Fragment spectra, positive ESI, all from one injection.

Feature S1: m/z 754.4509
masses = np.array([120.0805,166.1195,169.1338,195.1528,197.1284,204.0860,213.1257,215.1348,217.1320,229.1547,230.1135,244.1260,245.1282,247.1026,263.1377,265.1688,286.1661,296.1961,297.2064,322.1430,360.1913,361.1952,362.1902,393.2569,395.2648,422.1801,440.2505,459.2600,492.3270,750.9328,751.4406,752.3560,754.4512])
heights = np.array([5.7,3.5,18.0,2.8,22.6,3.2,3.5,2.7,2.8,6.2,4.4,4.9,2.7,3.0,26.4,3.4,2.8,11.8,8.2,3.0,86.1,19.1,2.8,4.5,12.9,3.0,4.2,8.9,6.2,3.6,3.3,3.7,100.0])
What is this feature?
Likely formula C39H59N7O8 ([M+H]+, ion C39H60N7O8+). (p = 0.80). Retention 166 s.
Peak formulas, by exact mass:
120.0805: C8H10N+
169.1338: C9H17N2O+
197.1284: C10H17N2O2+
213.1257: C15H17O+
229.1547: C11H21N2O3+
244.1260: C5H18N5O6+
263.1377: C14H19N2O3+
296.1961: C15H26N3O3+
754.4512: precursor
Possible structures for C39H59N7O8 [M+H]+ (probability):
CC(C)C(N)C(=O)N1CCCC1C(=O)NC(C(=O)NC(C(=O)N1CCCC1C(=O)N1CCCC1C(=O)NC(Cc1ccccc1)C(=O)O)C(C)C)C(C)C (in silico), p=20%
something else, p=80%

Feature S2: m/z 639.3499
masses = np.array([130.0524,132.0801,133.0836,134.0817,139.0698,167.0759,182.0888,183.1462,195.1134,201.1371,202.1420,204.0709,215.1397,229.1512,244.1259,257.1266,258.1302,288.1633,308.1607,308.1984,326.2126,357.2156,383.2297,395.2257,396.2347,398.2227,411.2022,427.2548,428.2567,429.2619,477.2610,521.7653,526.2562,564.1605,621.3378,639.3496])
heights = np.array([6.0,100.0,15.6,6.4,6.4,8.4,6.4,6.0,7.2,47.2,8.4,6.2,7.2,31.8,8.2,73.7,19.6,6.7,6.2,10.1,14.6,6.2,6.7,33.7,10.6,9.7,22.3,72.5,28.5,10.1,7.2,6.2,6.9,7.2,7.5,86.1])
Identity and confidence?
Likely formula C33H46N6O7 ([M+H]+, ion C33H47N6O7+). A better scan would help confirm this. (p = 0.90). Retention 164 s.
Peak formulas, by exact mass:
132.0801: C9H10N+
195.1134: C10H15N2O2+
201.1371: C13H17N2+
204.0709: C5H10N5O4+
215.1397: C10H19N2O3+
244.1259: C5H18N5O6+
257.1266: C15H17N2O2+
308.1607: C15H22N3O4+
326.2126: C21H28NO2+
357.2156: C21H29N2O3+
396.2347: C21H34NO6+
398.2227: C26H28N3O+
411.2022: C22H27N4O4+
621.3378: C33H45N6O6+ loss of H2O
639.3496: precursor

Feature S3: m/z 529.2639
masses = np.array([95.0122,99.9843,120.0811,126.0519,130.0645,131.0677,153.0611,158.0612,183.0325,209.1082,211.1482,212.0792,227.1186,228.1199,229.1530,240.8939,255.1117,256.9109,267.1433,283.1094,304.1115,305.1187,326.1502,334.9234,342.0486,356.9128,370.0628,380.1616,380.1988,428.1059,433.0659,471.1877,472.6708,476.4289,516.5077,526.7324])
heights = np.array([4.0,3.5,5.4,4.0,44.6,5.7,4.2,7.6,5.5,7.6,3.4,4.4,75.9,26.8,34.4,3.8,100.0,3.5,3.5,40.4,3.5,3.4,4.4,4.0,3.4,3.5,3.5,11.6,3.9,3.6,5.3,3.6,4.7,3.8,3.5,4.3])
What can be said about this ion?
Ion formula probably C27H37N4O7+. Another ion of the same compound would help confirm this. (p = 0.77). Retention 180 s.
Peak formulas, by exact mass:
95.0122: C5H3O2+
120.0811: C8H10N+
130.0645: C9H8N+
209.1082: C14H13N2+
227.1186: C14H15N2O+
229.1530: C11H21N2O3+
255.1117: C15H15N2O2+
326.1502: C18H20N3O3+

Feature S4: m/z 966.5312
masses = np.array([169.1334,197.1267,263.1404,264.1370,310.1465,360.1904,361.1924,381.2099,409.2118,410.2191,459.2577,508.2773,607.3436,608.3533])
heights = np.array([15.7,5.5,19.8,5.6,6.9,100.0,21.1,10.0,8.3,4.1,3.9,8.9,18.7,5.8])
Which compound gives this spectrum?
Ion formula probably C48H72N9O12+. Another ion of the same compound would help confirm this. (p = 0.54). Retention 174 s.
Peak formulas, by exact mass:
169.1334: C9H17N2O+
264.1370: C18H18NO+

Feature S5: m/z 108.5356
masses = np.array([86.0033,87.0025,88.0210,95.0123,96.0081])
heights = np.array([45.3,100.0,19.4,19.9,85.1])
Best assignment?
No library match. No formula scored well. Retention 216 s.

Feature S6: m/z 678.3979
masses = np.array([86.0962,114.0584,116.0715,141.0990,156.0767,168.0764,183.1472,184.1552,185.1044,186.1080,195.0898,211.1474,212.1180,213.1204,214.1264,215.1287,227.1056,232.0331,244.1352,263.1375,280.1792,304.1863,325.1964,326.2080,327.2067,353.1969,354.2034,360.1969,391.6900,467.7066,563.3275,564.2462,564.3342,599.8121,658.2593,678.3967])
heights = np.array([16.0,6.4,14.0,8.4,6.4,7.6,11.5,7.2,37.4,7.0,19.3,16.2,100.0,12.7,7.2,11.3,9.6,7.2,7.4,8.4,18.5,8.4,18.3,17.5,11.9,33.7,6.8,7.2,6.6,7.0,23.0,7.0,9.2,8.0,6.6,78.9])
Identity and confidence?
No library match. No formula scored well. By mass alone: 116.0715 C5H10NO2+, 86.0962 C5H12N+. Possible markers: 86.0962 (leucine or isoleucine immonium). Retention 172 s.

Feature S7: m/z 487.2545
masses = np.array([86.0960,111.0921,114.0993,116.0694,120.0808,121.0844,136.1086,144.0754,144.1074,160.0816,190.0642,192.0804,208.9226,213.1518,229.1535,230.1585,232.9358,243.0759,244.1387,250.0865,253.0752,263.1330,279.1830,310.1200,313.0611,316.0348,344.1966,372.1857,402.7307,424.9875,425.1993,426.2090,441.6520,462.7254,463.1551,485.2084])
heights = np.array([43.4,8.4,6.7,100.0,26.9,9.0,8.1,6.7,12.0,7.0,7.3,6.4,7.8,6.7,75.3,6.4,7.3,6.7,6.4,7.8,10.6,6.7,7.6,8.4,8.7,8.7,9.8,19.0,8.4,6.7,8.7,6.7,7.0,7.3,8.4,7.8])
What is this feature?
Ion formula probably C25H35N4O6+. (p = 0.58). Retention 171 s.
Peak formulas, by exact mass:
86.0960: C5H12N+
111.0921: C6H11N2+
116.0694: C5H10NO2+
120.0808: C8H10N+
136.1086: C4H14N3O2+
144.0754: C5H10N3O2+
190.0642: C14H8N+
192.0804: C14H10N+
229.1535: C11H21N2O3+
243.0759: C13H11N2O3+
250.0865: C16H12NO2+
263.1330: C9H19N4O5+
279.1830: C19H23N2+
344.1966: C19H26N3O3+
Possible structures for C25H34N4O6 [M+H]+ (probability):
CCC(C)C(NC(=O)C(Cc1ccccc1)NC(=O)C1CCC(=O)N1)C(=O)N1CCCC1C(=O)O (in silico), p=5%
CCC(C)C(NC(=O)C1CCC(=O)N1)C(=O)NC(Cc1ccccc1)C(=O)N1CCCC1C(=O)O (in silico), p=3%
CC(C)CC(NC(=O)C1CCC(=O)N1)C(=O)NC(Cc1ccccc1)C(=O)N1CCCC1C(=O)O (in silico), p=3%
something else, p=89%

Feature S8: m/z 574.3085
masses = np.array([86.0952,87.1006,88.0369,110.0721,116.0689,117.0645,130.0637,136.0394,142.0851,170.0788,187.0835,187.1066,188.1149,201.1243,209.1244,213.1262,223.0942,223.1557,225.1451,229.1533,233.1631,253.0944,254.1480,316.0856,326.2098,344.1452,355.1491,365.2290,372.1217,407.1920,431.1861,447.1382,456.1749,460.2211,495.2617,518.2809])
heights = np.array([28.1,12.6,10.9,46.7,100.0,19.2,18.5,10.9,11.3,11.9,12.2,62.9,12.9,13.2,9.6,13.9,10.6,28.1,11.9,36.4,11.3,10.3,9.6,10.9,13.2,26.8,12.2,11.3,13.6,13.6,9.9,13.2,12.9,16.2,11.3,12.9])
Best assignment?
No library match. No formula scored well. By mass alone: 117.0645 C4H9N2O2+, 86.0952 C5H12N+. Possible markers: 86.0952 (leucine or isoleucine immonium). Retention 165 s.

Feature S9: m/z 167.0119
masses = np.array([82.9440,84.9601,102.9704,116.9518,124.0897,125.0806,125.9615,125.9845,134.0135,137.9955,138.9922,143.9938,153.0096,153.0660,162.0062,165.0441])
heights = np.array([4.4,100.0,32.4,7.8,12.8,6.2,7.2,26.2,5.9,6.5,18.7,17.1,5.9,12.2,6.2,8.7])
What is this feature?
Likely inorganic or metal-containing ion. A better scan would help confirm this. (p = 0.77). Retention 230 s.

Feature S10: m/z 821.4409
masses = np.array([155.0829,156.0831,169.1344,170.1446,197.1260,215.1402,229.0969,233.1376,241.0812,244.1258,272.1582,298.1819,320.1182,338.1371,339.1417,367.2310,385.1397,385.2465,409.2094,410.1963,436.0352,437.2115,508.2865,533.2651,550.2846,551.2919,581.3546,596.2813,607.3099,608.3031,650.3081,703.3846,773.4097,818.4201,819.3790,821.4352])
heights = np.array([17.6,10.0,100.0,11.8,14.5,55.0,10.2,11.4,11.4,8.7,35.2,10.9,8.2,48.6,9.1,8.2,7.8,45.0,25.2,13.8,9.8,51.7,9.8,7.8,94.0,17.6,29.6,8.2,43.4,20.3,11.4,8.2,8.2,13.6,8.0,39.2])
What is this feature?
Likely formula C38H60N8O12 ([M+H]+, ion C38H61N8O12+). A better scan would help confirm this. (p = 0.87). Retention 163 s.
Peak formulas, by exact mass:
215.1402: C13H17N3+•
229.0969: C13H13N2O2+
244.1258: C5H18N5O6+
298.1819: C8H24N7O5+
821.4352: precursor
Possible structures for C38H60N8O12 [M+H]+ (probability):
CC(C)CC(NC(=O)C(NC(=O)C1CCCN1C(=O)C(CCC(=O)O)NC(=O)C1CCC(=O)N1)C(C)C)C(=O)NCC(=O)N1CCCC1C(=O)NC(C(=O)O)C(C)C (in silico), p=16%
something else, p=84%

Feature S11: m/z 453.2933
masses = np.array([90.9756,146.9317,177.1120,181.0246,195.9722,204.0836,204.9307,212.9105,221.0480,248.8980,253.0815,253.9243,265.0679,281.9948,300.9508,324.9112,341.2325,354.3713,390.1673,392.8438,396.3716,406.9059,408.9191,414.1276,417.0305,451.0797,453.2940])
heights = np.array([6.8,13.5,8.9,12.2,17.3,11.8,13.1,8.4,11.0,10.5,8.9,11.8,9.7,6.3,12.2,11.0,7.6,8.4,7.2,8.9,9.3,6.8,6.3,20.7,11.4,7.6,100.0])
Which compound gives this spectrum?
Ion formula probably C22H42N2NaO6+. Another ion of the same compound would help confirm this. Retention 286 s.

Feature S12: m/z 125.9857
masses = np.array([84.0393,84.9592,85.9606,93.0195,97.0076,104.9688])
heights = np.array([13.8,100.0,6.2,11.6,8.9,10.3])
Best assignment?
Likely inorganic or metal-containing ion. (p = 0.80). Retention 261 s.

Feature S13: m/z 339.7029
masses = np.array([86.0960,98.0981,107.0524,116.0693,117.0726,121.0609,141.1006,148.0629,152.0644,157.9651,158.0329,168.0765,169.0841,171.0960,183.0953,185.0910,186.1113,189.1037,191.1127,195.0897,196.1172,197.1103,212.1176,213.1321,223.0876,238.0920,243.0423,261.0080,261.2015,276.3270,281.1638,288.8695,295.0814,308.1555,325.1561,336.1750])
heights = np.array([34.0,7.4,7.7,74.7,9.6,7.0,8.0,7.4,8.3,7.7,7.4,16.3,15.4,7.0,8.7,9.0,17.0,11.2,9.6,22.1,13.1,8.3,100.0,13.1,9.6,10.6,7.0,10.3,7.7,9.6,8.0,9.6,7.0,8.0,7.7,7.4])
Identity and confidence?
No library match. No formula scored well. By mass alone: 116.0693 C5H10NO2+, 86.0960 C5H12N+. Possible markers: 86.0960 (leucine or isoleucine immonium). Retention 172 s.

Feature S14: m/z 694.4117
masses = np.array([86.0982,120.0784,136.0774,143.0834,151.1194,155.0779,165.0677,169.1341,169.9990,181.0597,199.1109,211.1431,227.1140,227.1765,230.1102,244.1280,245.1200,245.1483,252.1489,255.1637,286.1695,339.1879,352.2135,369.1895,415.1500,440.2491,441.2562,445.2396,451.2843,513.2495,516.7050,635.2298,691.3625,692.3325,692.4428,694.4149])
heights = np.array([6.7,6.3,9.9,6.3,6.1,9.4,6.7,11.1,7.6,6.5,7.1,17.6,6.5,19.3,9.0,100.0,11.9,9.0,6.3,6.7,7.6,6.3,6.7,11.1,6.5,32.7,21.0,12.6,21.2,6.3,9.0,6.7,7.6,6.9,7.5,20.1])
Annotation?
Likely formula C33H55N7O9 ([M+H]+, ion C33H56N7O9+). A better scan would help confirm this. (p = 0.71). Retention 162 s.
Peak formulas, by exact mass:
151.1194: C4H15N4O2+
169.1341: C9H17N2O+
181.0597: C8H9N2O3+
199.1109: C14H15O+
211.1431: C11H19N2O2+
227.1140: C9H15N4O3+
227.1765: C12H23N2O2+
252.1489: C16H18N3+
286.1695: C8H24N5O6+
440.2491: C20H34N5O6+
694.4149: precursor

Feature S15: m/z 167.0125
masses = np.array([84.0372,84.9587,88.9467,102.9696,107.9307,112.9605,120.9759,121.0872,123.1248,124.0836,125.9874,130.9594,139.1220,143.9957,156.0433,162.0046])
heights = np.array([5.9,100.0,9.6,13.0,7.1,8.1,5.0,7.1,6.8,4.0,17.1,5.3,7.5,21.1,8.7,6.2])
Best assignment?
Likely inorganic or metal-containing ion. (p = 0.80). Retention 199 s.

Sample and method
Source given for the study: Homo sapiens
Instrument: maXis
Study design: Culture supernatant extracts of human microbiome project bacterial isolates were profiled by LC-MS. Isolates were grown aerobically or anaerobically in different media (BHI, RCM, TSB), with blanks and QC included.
Setting: anaerobic
Extract: SPE, 100% methanol elution
Method: C18 reverse phase, positive ESI, maXis Impact HD
Medium: tryptic soy broth
Material: culture supernatant
Strain: Prevotella disiens DNF00882
Dataset: HMP cultures full set
